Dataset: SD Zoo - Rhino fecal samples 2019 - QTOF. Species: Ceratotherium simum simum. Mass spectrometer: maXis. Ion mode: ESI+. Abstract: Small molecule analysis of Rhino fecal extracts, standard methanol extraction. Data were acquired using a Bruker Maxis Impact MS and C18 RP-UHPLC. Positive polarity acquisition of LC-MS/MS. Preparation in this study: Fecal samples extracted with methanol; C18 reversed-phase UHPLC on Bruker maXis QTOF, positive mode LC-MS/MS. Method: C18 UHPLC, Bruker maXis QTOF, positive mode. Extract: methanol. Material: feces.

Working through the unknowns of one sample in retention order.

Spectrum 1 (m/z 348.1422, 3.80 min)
93.069 (52, C7H9+), 101.058 (78), 147.113 (66), 161.133 (48, C12H17+), 202.158 (71, C14H20N+), 230.153 (999, C15H20NO+), 231.155 (95), 233.116 (57, C14H17O3+), 248.163 (250, C15H22NO2+ (loss of C3O4)), 275.198 (52), 317.150 (60)
-> Ion formula probably C18H22NO6+. This scan alone may not settle the call.

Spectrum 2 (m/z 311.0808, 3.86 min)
92.050 (148, C6H6N+), 108.044 (373, C6H6NO+), 127.051 (27), 141.054 (52), 154.061 (101, C6H8N3O2+), 155.068 (63), 156.011 (302, C6H6NO2S+), 156.077 (999, C6H10N3O2+), 157.079 (65), 173.058 (99), 218.023 (77, C6H8N3O4S+ (loss of C6H7N)), 230.080 (41), 245.103 (94, C12H13N4O2+ (loss of H2O2S)), 311.080 (137, precursor)
-> [M+H]+ of C12H14N4O4S, probably Sulfadimethoxine, COc1cc(NS(=O)(=O)c2ccc(N)cc2)nc(OC)n1.
Structure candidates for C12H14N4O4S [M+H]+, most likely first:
  Sulfadimethoxine, COc1cc(NS(=O)(=O)c2ccc(N)cc2)nc(OC)n1 (0.79)
  sulphamoprine, COc1cc(OC)nc(NS(=O)(=O)c2ccc(N)cc2)n1 (0.09)
  Sulfadoxine, COc1ncnc(NS(=O)(=O)c2ccc(N)cc2)c1OC (0.05)
  something else (0.07)

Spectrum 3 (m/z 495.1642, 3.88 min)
251.068 (65), 333.066 (46), 353.116 (46, C24H17O3+), 371.121 (54), 387.107 (67, C20H19O8+), 395.128 (98, C26H19O4+), 399.127 (48), 413.137 (267, C26H21O5+ (loss of CH6O4)), 414.145 (135), 423.123 (999, C27H19O5+ (loss of H8O4)), 424.125 (330), 425.126 (69), 441.137 (194, C27H21O6+ (loss of 3 H2O)), 459.140 (81)
-> Ion formula probably C27H27O9+.
